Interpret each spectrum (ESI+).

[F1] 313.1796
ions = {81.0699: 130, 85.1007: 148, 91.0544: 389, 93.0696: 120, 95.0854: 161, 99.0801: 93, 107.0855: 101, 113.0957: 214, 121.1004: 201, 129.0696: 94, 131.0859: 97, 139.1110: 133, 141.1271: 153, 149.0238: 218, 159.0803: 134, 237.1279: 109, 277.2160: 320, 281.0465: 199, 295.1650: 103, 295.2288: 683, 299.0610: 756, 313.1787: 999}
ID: Tentative composition C20H25O3+. The spectrum may be mixed. It comes off at 753 s. CE 32.
Peaks: m/z 313.1787 precursor; m/z 237.1279 C17H17O+ (C3H8O2 lost); m/z 159.0803 C11H11O+ (C9H14O2 lost); m/z 149.0238 C8H5O3+ (C12H20 lost); m/z 141.1271 C9H17O+ (C11H8O2 lost); m/z 139.1110 C9H15O+ (C11H10O2 lost); m/z 131.0859 C10H11+ (C10H14O3 lost); m/z 129.0696 C10H9+ (C10H16O3 lost); m/z 121.1004 C9H13+ (C11H12O3 lost); m/z 113.0957 C7H13O+; m/z 107.0855 C8H11+; m/z 99.0801 C6H11O+; m/z 95.0854 C7H11+; m/z 93.0696 C7H9+; m/z 91.0544 C7H7+; m/z 85.1007 C6H13+; m/z 81.0699 C6H9+

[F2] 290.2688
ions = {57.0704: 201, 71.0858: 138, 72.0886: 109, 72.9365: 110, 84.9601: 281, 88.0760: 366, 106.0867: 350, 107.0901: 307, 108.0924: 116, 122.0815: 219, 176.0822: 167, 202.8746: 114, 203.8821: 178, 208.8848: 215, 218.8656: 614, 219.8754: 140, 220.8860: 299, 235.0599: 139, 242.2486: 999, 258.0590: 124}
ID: The ion is C16H36NO3+. A better scan would help confirm this. The spectrum may be mixed. It comes off at 753 s. CE 32.

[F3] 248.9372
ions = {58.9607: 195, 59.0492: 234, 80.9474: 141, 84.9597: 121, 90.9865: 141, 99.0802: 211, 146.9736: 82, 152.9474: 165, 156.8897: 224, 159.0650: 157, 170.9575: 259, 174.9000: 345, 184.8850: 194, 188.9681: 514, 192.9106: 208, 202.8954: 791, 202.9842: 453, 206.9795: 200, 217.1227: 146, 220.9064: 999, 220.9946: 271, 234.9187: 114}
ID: Reads as inorganic or metal-containing ion. The spectrum may be mixed. It comes off at 753 s. CE 32.

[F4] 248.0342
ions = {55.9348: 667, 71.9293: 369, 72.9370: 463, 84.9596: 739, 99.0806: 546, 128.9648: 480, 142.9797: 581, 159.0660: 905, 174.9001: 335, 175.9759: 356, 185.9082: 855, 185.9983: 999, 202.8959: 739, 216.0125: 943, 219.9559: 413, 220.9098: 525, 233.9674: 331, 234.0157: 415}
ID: Reads as inorganic or metal-containing ion. It comes off at 753 s. CE 32.

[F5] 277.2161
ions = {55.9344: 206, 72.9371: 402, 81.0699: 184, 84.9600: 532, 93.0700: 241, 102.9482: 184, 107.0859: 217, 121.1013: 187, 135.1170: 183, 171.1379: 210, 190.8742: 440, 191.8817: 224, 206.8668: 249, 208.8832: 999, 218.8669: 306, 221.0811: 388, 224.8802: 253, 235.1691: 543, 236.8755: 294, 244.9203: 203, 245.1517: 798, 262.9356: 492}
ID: The ion is C18H29O2+. A better scan would help confirm this. The spectrum may be mixed. It comes off at 752 s. CE 32.

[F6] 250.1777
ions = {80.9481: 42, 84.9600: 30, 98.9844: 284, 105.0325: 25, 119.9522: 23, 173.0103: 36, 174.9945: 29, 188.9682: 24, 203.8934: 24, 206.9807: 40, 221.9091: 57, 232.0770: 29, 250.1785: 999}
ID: The ion is C13H25NNaO2+. Another ion of the same compound would help confirm this. It comes off at 753 s. CE 32.

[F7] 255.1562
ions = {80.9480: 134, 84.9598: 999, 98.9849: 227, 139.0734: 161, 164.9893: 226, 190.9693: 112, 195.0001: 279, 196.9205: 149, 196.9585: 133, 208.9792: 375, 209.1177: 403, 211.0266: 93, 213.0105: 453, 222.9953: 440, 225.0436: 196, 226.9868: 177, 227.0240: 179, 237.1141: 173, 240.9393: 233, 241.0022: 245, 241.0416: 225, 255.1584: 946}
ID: Formula: undetermined. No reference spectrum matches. The spectrum may be mixed. It comes off at 753 s. CE 32.

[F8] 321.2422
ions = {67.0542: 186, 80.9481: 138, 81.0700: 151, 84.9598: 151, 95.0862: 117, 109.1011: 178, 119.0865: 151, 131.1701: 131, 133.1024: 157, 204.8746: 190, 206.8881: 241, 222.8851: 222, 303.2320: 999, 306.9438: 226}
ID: Tentative composition C20H33O3+. It comes off at 752 s. CE 32.
Peaks: m/z 303.2320 C20H31O2+ (H2O lost); m/z 119.0865 C9H11+; m/z 109.1011 C8H13+; m/z 95.0862 C7H11+; m/z 81.0700 C6H9+; m/z 67.0542 C5H7+

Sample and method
Sample origin: Homo sapiens
Instrument: Thermo Q Exactive HF-X Orbitrap
Run details: birth outcome: Live birth; material: seminal plasma; clinical group: normal semen quality; chromatography: Reversed phase; Acquity UPLC HSS T3 C18 (100 x 2.1mm, 1.8um); seminal quality: NSQ
Dataset: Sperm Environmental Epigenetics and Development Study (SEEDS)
